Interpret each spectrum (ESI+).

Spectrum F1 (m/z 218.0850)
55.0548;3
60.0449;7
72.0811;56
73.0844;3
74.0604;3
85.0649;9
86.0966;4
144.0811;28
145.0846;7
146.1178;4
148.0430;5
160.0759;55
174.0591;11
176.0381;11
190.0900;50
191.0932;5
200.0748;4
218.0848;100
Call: Best ion formula, uncertain: C9H16NO3S+. A better scan would help confirm this. Retention time: 2.0 min.
Peaks:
55.0548 C4H7+
60.0449 C2H6NO+
72.0811 C4H10N+
74.0604 C3H8NO+
85.0649 C5H9O+
86.0966 C5H12N+
146.1178 C7H16NO2+ (C2OS lost)
148.0430 C5H10NO2S+ (C4H6O lost)
174.0591 C7H12NO2S+ (C2H4O lost)
176.0381 C6H10NO3S+ (C3H6 lost)
190.0900 C8H16NO2S+ (CO lost)
200.0748 C9H14NO2S+ (H2O lost)
218.0848 C9H16NO3S+ (precursor)

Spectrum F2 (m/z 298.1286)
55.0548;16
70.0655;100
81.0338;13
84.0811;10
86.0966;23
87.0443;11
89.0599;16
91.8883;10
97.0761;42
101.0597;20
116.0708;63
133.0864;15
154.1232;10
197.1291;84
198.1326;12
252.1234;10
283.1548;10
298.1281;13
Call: Neutral losses: CH2O2 to 252.1234. Low-mass fragments fit 154.1232 C9H16NO+, 133.0864 C6H13O3+, 116.0708 C5H10NO2+, 101.0597 C5H9O2+, 97.0761 C5H9N2+, 89.0599 C4H9O2+, 87.0443 C4H7O2+, 86.0966 C5H12N+, 84.0811 C5H10N+, 81.0338 C5H5O+, 70.0655 C4H8N+, 55.0548 C4H7+. Formula: undetermined. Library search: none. Retention time: 2.0 min.

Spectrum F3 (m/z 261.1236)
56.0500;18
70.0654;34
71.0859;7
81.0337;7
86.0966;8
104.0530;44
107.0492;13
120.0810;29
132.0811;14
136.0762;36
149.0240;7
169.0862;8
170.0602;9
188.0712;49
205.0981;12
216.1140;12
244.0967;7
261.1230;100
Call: Tentatively cyclo(tyrosyl-prolyl), O=C1NC(Cc2ccc(O)cc2)C(=O)N2CCCC12 or a related isomer (C14H16N2O3, [M+H]+). Likely class: Carboxylic acids and derivatives. Retention time: 1.8 min.
Candidates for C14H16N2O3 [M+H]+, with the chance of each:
cyclo(tyrosyl-prolyl), O=C1NC(Cc2ccc(O)cc2)C(=O)N2CCCC12: 0.60
O=C1NC2CCCN(C2=O)C1Cc1ccc(O)cc1: 0.04
not listed: 0.36
Peaks:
56.0500 C3H6N+
70.0654 C4H8N+
71.0859 C5H11+
81.0337 C5H5O+
86.0966 C5H12N+
107.0492 C7H7O+
120.0810 C8H10N+
132.0811 C9H10N+
136.0762 C8H10NO+
149.0240 C8H5O3+
169.0862 C9H13O3+ (C5H4N2 lost)
170.0602 C11H8NO+ (C3H9NO2 lost)
188.0712 C11H10NO2+ (C3H7NO lost)
205.0981 C11H13N2O2+ (C3H4O lost)
244.0967 C14H14NO3+ (NH3 lost)
261.1230 C14H17N2O3+ (precursor)

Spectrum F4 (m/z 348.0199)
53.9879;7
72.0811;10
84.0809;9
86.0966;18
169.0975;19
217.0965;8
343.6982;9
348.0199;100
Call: Composition C11H11N5NaO3S2+; not identified further. Another ion of the same compound would help confirm this. Retention time: 1.5 min.

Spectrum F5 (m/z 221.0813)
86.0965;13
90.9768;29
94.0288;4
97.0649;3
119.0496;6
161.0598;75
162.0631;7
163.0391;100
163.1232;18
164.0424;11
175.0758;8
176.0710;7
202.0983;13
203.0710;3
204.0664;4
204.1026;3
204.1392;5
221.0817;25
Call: Neutral losses: C2H4O2 to 161.0598. Low-mass fragments fit 86.0965 C5H12N+. Formula: undetermined. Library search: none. Retention time: 1.9 min.

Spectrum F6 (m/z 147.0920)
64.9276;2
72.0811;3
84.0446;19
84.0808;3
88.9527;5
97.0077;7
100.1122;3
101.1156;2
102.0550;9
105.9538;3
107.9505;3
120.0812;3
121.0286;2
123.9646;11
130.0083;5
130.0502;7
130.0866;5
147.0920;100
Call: Best ion formula, uncertain: C9H11N2+. Possibly formed in the source. Retention time: 2.2 min.

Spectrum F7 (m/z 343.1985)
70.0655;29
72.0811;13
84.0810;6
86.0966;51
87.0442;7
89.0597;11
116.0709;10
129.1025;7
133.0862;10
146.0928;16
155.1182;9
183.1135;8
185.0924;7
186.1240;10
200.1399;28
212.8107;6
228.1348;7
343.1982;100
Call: Ion C15H27N4O5+, likely [M+H]+ of C15H26N4O5; structure open. A better scan would help confirm this. Retention time: 1.9 min.
Candidates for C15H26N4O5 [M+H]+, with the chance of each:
Asn-Ile-Pro, CCC(C)C(NC(=O)C(N)CC(N)=O)C(=O)N1CCCC1C(=O)O: 0.20
Asn-Leu-Pro, CC(C)CC(NC(=O)C(N)CC(N)=O)C(=O)N1CCCC1C(=O)O: 0.06
not listed: 0.74
Peaks:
70.0655 C4H8N+
72.0811 C4H10N+
84.0810 C5H10N+
86.0966 C5H12N+
87.0442 C4H7O2+
89.0597 C4H9O2+
116.0709 C5H10NO2+
129.1025 C6H13N2O+
133.0862 C6H13O3+
146.0928 C5H12N3O2+
155.1182 C8H15N2O+
183.1135 C9H15N2O2+
185.0924 C8H13N2O3+
186.1240 C8H16N3O2+
200.1399 C9H18N3O2+
228.1348 C10H18N3O3+
343.1982 C15H27N4O5+ (precursor)

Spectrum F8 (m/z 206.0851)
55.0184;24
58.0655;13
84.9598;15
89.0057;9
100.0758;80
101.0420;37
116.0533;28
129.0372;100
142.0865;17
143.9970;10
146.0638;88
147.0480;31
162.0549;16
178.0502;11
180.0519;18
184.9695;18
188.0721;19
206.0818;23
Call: Ion C8H16NO3S+, likely [M+H]+ of C8H15NO3S; structure open. Likely class: Carboxylic acids and derivatives. Retention time: 1.4 min.
Candidates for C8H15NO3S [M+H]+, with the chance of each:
3-[(2R)-2-acetamidopropyl]sulfanylpropanoic acid, CC(=O)NC(C)CSCCC(=O)O: 0.12
3-(3-acetamidopropylsulfanyl)propanoic acid, CC(=O)NCCCSCCC(=O)O: 0.08
not listed: 0.80
Peaks:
55.0184 C3H3O+
58.0655 C3H8N+
89.0057 C3H5OS+
100.0758 C5H10NO+
101.0420 C5H9S+
116.0533 C5H10NS+ (C3H6O3 lost)
129.0372 C6H9OS+ (C2H7NO2 lost)
142.0865 C7H12NO2+ (CH4OS lost)
146.0638 C6H12NOS+ (C2H4O2 lost)
147.0480 C6H11O2S+ (C2H5NO lost)

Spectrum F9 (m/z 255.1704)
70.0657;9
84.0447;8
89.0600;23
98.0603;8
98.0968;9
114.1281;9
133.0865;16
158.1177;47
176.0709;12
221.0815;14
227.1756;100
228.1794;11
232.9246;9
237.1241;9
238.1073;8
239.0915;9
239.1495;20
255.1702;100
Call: Best ion formula, uncertain: C13H23N2O3+. Retention time: 1.7 min.
Peaks:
70.0657 C4H8N+
84.0447 C4H6NO+
98.0603 C5H8NO+
98.0968 C6H12N+
114.1281 C7H16N+
158.1177 C8H16NO2+ (C5H7NO lost)
227.1756 C12H23N2O2+ (CO lost)
255.1702 C13H23N2O3+ (precursor)

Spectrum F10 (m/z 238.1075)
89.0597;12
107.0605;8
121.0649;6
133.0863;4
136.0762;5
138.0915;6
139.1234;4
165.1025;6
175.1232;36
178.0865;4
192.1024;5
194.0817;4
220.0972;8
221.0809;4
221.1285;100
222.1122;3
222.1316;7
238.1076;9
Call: Best ion formula, uncertain: C12H16NO4+. Much of the strong signal is not assigned to this ion. Retention time: 2.1 min.

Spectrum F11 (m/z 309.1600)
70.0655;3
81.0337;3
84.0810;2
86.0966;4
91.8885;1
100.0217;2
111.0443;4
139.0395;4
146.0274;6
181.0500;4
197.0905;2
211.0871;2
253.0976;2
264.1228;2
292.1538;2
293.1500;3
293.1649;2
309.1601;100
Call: Best ion formula, uncertain: C19H21N2O2+. A better scan would help confirm this. Retention time: 2.1 min.

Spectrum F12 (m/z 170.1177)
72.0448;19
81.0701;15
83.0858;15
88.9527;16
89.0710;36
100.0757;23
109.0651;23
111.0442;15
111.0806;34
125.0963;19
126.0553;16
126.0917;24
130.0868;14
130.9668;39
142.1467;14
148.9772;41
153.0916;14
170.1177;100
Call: Best ion formula, uncertain: C9H16NO2+. Retention time: 2.0 min.
Peaks:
72.0448 C3H6NO+ (C6H10O lost)
81.0701 C6H9+ (C3H7NO2 lost)
83.0858 C6H11+ (C3H5NO2 lost)
100.0757 C5H10NO+ (C4H6O lost)
109.0651 C7H9O+ (C2H7NO lost)
111.0442 C6H7O2+ (C3H9N lost)
111.0806 C7H11O+ (C2H5NO lost)
125.0963 C8H13O+ (CH3NO lost)
126.0553 C6H8NO2+ (C3H8 lost)
126.0917 C7H12NO+ (C2H4O lost)
130.0868 C6H12NO2+ (C3H4 lost)
153.0916 C9H13O2+ (NH3 lost)
170.1177 C9H16NO2+ (precursor)

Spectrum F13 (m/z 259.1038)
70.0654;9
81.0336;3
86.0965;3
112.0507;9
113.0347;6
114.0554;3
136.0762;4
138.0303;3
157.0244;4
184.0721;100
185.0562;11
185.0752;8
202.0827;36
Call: Neutral losses: C2H5NO2 to 184.0721. Low-mass fragments fit 113.0347 C4H5N2O2+, 112.0507 C4H6N3O+, 70.0654 C4H8N+. Ranked ion formulas (unconfirmed): C9H15N4O5+, score 0.49. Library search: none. Retention time: 1.6 min.

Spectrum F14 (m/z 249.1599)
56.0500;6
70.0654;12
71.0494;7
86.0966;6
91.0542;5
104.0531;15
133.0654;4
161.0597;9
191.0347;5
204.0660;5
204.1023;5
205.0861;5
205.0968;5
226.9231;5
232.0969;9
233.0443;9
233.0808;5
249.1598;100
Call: Best ion formula, uncertain: C14H21N2O2+. A better scan would help confirm this. Retention time: 2.3 min.
Peaks:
56.0500 C3H6N+
70.0654 C4H8N+
71.0494 C4H7O+
86.0966 C5H12N+
91.0542 C7H7+
133.0654 C9H9O+
161.0597 C10H9O2+ (C4H12N2 lost)
204.1023 C12H14NO2+ (C2H7N lost)
205.0968 C11H13N2O2+ (C3H8 lost)
249.1598 C14H21N2O2+ (precursor)

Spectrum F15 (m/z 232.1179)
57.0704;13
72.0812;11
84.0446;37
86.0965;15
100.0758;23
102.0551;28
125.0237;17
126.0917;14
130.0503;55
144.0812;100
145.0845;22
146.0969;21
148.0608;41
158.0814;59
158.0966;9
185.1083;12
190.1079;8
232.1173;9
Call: Ion C10H18NO5+, likely [M+H]+ of C10H17NO5; structure open. Likely class: Carboxylic acids and derivatives. Retention time: 2.0 min.
Candidates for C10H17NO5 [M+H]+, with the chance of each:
CC(C)CC(=O)NC(CCC(=O)O)C(=O)O: 0.19
Glu-C5:0, CCCCC(=O)NC(CCC(=O)O)C(=O)O (in silico): 0.06
not listed: 0.75
Peaks:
57.0704 C4H9+
72.0812 C4H10N+
84.0446 C4H6NO+
86.0965 C5H12N+
100.0758 C5H10NO+
102.0551 C4H8NO2+
125.0237 C6H5O3+
126.0917 C7H12NO+
130.0503 C5H8NO3+
148.0608 C5H10NO4+ (C5H8O lost)
158.0814 C7H12NO3+ (C3H6O2 lost)
190.1079 C8H16NO4+ (C2H2O lost)
232.1173 C10H18NO5+ (precursor)

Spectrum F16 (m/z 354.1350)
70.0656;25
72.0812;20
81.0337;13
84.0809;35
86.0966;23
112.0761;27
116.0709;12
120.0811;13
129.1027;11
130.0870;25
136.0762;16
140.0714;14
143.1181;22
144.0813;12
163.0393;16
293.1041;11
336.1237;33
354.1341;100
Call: Ranked ion formulas (unconfirmed): C20H20NO5+, score 0.79. Under C20H20NO5+: main product ions: 336.1237 C20H18NO4+, 163.0393 C9H7O3+, 144.0813 C10H10N+, 140.0714 C7H10NO2+, 136.0762 C8H10NO+, 130.0870 C6H12NO2+, 120.0811 C8H10N+, 116.0709 C5H10NO2+, 112.0761 C6H10NO+, 86.0966 C5H12N+, 84.0809 C5H10N+, 81.0337 C5H5O+, 72.0812 C4H10N+, 70.0656 C4H8N+. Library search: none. Retention time: 2.2 min.

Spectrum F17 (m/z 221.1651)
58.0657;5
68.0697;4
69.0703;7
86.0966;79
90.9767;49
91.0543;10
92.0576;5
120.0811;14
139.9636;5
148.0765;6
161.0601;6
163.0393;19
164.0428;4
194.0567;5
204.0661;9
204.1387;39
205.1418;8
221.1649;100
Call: Ion C13H21N2O+, likely [M+H]+ of C13H20N2O; structure open. Likely class: Benzene and substituted derivatives. A better scan would help confirm this. Retention time: 1.7 min.
Candidates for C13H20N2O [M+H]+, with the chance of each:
N-(5-aminopentyl)-2-phenylacetamide, NCCCCCNC(=O)Cc1ccccc1 (in silico): 0.20
not listed: 0.80
Peaks:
58.0657 C3H8N+
69.0703 C5H9+
86.0966 C5H12N+
91.0543 C7H7+
120.0811 C8H10N+
148.0765 C9H10NO+ (C4H11N lost)
204.1387 C13H18NO+ (NH3 lost)
221.1649 C13H21N2O+ (precursor)

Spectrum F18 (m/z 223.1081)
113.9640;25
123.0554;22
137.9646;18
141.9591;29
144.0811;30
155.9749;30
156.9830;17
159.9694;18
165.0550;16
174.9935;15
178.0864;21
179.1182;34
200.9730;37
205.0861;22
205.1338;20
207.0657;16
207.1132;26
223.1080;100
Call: Composition C11H15N2O3+; not identified further. A better scan would help confirm this. Retention time: 2.1 min.

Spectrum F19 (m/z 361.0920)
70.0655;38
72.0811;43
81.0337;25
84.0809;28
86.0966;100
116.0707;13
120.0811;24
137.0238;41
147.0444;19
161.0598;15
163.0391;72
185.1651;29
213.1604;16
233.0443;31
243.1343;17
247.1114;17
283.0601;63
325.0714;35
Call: Neutral losses: 2 H2O to 325.0714. Low-mass fragments fit 120.0811 C8H10N+, 116.0707 C5H10NO2+, 86.0966 C5H12N+, 84.0809 C5H10N+, 81.0337 C5H5O+, 72.0811 C4H10N+, 70.0655 C4H8N+. Formula: undetermined. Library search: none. Retention time: 2.2 min.

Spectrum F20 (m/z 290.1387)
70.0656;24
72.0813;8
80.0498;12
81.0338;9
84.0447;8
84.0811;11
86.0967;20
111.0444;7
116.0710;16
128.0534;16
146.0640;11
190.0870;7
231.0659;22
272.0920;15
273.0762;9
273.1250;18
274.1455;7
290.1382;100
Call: Best ion formula, uncertain: C16H20NO4+. Retention time: 2.0 min.
Peaks:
70.0656 C4H8N+
72.0813 C4H10N+
80.0498 C5H6N+
81.0338 C5H5O+
84.0447 C4H6NO+
84.0811 C5H10N+
86.0967 C5H12N+
111.0444 C6H7O2+
116.0710 C5H10NO2+
190.0870 C11H12NO2+
231.0659 C13H11O4+ (C3H9N lost)
290.1382 C16H20NO4+ (precursor)

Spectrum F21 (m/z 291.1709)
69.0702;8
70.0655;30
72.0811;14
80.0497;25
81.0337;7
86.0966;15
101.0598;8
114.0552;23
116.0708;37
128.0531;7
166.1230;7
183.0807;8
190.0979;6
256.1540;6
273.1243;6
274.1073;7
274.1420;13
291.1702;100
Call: Ion C16H23N2O3+, likely [M]+ of C16H23N2O3; structure open. Likely class: Carboxylic acids and derivatives. Retention time: 2.1 min.
Candidates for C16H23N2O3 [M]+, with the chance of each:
O=C(O)C1CCCN1C(=O)CCCCC[n+]1ccccc1 (in silico): 0.22
not listed: 0.78
Peaks:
69.0702 C5H9+
70.0655 C4H8N+
72.0811 C4H10N+
80.0497 C5H6N+
81.0337 C5H5O+
86.0966 C5H12N+
101.0598 C5H9O2+
114.0552 C5H8NO2+
116.0708 C5H10NO2+
166.1230 C10H16NO+
183.0807 C13H11O+
291.1702 C16H23N2O3+ (precursor)

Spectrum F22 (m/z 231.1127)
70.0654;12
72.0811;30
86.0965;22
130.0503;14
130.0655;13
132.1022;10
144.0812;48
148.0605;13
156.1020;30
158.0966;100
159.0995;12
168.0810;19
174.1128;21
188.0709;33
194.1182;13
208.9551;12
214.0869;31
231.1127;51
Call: [M+H]+ of C13H14N2O2, probably Tetrahydroharman-3-carboxylic acid, CC1NC(C(=O)O)Cc2c1[nH]c1ccccc21. Likely class: Harmala alkaloids. Retention time: 2.2 min.
Candidates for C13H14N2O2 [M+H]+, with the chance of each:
Tetrahydroharman-3-carboxylic acid, CC1NC(C(=O)O)Cc2c1[nH]c1ccccc21: 0.76
CC1NCC(C(=O)O)c2c1[nH]c1ccccc21: 0.07
CC1c2c([nH]c3ccccc23)CNC1C(=O)O: 0.07
not listed: 0.10
Peaks:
70.0654 C4H8N+
72.0811 C4H10N+
130.0655 C9H8N+ indolylmethyl (quinolinium)
144.0812 C10H10N+ (C3H5NO2 lost)
158.0966 C11H12N+ (C2H3NO2 lost)
168.0810 C12H10N+ (CH5NO2 lost)
188.0709 C11H10NO2+ (C2H5N lost)
214.0869 C13H12NO2+ (NH3 lost)
231.1127 C13H15N2O2+ (precursor)

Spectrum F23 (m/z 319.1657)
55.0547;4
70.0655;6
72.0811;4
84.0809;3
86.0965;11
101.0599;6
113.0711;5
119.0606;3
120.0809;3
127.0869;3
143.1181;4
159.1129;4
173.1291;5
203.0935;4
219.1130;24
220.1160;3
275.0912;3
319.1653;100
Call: Best ion formula, uncertain: C17H23N2O4+. Retention time: 2.2 min.
Peaks:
55.0547 C4H7+
70.0655 C4H8N+
72.0811 C4H10N+
84.0809 C5H10N+
86.0965 C5H12N+
101.0599 C5H9O2+
113.0711 C5H9N2O+
119.0606 C7H7N2+
120.0809 C8H10N+
127.0869 C6H11N2O+
143.1181 C7H15N2O+
159.1129 C7H15N2O2+
173.1291 C8H17N2O2+
203.0935 C12H13NO2+•
219.1130 C12H15N2O2+
319.1653 C17H23N2O4+ (precursor)

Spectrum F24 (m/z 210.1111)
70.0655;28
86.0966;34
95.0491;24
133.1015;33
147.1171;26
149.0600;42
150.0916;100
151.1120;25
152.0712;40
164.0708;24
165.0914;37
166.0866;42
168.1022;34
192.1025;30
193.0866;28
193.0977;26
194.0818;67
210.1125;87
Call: Low-mass fragments fit 165.0914 C10H13O2+, 152.0712 C8H10NO2+, 151.1120 C10H15O+, 150.0916 C9H12NO+, 147.1171 C11H15+, 133.1015 C10H13+, 95.0491 C6H7O+, 86.0966 C5H12N+, 70.0655 C4H8N+. Formula: undetermined. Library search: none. Retention time: 2.3 min.

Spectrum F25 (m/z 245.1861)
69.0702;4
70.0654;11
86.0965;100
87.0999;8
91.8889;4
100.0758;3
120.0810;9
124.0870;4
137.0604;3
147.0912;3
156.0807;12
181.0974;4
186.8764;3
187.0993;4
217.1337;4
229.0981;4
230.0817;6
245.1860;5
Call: Ion C12H25N2O3+, likely [M+H]+ of C12H24N2O3; structure open. Likely class: Carboxylic acids and derivatives. A better scan would help confirm this. Retention time: 1.7 min.
Peaks:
70.0654 C4H8N+
86.0965 C5H12N+
120.0810 C8H10N+
245.1860 C12H25N2O3+ (precursor)

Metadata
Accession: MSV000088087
